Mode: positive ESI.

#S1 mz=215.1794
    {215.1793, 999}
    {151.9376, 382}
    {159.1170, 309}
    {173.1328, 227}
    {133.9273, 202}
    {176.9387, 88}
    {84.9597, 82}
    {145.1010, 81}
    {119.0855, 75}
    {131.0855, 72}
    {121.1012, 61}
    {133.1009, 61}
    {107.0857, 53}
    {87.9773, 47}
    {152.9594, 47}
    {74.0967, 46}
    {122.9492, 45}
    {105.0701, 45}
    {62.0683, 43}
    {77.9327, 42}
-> The ion is C16H23+. This scan alone may not settle the call. Eluted at 6.4 min.

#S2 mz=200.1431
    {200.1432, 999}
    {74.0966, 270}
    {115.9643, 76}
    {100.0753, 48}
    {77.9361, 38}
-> Best ion formula, uncertain: C14H18N+. Confidence 0.52. Eluted at 11.7 min.
Peak assignments: 200.1432: precursor; 74.0966: C4H12N+ (C10H6 lost)

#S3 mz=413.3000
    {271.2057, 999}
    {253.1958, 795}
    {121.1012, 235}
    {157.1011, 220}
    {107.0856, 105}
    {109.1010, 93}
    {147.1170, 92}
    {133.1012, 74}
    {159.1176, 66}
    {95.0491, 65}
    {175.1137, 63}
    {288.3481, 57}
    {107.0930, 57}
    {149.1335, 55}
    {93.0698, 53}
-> Fragments with one fitting formula: 157.1011 C12H13+, 147.1170 C11H15+, 133.1012 C10H13+, 121.1012 C9H13+, 109.1010 C8H13+, 107.0856 C8H11+, 95.0491 C6H7O+, 93.0698 C7H9+. Tentative formulas, best first: C22H41N2O5+ 0.31. Eluted at 6.5 min.

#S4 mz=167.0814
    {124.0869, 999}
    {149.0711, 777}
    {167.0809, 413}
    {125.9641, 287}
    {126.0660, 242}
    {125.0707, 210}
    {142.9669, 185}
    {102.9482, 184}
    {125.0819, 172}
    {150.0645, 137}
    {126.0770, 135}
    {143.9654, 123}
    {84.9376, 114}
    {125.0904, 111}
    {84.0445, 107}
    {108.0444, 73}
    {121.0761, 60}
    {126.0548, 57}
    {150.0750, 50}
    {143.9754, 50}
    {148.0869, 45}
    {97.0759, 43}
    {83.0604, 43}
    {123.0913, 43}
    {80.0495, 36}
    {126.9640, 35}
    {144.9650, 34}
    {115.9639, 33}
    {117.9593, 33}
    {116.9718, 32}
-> Best ion formula, uncertain: C8H11N2O2+. The call may need more than this one scan. Some main peaks are unassigned, so the spectrum may be mixed. Eluted at 11.7 min.

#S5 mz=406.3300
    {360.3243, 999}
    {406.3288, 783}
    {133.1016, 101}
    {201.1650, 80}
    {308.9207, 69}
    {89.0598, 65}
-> Mass differences fit CH2O2 to 360.3243. Fragments with one fitting formula: 133.1016 C10H13+, 89.0598 C4H9O2+. Eluted at 8.3 min.

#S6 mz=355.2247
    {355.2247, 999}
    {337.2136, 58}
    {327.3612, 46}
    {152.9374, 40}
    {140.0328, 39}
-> Best ion formula, uncertain: C21H32NaO3+. This scan alone may not settle the call. Eluted at 6.5 min.

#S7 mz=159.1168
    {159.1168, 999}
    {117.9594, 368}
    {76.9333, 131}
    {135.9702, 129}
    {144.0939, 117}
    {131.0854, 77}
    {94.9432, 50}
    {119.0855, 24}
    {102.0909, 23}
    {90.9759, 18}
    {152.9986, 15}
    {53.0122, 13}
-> The ion is C12H15+. May be an in-source fragment. Eluted at 7.5 min.

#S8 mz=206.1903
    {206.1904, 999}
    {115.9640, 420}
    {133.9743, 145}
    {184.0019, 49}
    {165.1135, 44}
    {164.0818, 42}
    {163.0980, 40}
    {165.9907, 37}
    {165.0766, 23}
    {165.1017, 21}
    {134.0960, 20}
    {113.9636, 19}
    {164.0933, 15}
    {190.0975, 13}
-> No confident match or formula. Eluted at 11.7 min.

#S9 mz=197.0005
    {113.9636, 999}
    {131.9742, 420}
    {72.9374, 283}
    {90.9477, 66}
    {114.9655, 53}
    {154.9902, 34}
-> Likely inorganic or metal-containing ion. Confidence 0.80. Eluted at 12.1 min.

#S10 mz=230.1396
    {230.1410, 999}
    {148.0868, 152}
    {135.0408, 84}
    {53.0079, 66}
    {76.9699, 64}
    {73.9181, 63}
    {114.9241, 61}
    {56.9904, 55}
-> Best ion formula, uncertain: C12H16N5+. This scan alone may not settle the call. Eluted at 9.1 min.

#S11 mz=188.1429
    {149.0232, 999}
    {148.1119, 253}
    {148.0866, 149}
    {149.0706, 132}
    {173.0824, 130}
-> Best ion formula, uncertain: C13H18N+. This scan alone may not settle the call. Some main peaks are unassigned, so the spectrum may be mixed. Eluted at 9.4 min.

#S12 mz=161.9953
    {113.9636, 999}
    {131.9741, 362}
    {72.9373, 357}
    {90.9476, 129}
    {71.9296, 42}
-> Likely inorganic or metal-containing ion. Confidence 0.80. Eluted at 11.9 min.

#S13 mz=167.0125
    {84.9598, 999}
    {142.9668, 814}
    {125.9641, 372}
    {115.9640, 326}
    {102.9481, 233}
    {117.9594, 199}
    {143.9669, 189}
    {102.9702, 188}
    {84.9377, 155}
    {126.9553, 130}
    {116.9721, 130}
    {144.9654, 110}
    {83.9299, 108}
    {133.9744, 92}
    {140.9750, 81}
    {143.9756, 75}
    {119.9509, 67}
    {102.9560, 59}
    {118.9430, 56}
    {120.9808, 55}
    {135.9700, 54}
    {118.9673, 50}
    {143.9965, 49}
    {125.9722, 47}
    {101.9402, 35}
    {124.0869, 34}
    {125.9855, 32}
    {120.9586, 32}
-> Likely inorganic or metal-containing ion. Confidence 0.80. Eluted at 11.9 min.

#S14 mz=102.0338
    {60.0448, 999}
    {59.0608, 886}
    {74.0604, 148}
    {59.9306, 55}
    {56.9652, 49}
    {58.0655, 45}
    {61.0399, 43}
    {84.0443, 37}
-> No annotation. Eluted at 8.6 min.

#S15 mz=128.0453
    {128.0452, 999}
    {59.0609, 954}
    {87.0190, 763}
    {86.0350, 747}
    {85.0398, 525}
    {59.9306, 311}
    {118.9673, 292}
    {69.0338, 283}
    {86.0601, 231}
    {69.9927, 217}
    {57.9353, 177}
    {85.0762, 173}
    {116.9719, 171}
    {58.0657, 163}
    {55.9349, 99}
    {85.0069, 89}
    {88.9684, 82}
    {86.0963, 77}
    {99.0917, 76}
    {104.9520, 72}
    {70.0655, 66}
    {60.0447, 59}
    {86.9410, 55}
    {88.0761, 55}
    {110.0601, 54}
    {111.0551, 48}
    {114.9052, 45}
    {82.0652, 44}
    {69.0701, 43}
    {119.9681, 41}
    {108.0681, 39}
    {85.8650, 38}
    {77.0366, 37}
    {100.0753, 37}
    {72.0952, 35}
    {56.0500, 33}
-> Best ion formula, uncertain: C4H6N3O2+. Eluted at 11.8 min.

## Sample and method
Sample origin: Rattus norvegicus
Acquired on: Q Exactive
Preparation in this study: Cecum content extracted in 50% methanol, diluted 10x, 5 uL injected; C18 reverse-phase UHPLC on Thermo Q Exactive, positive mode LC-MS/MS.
Extract: 50% MeOH
Method: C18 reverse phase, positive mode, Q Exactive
Material: cecum
Setting: site MI
Title: CMI - SEED - Cecum Metabolomics
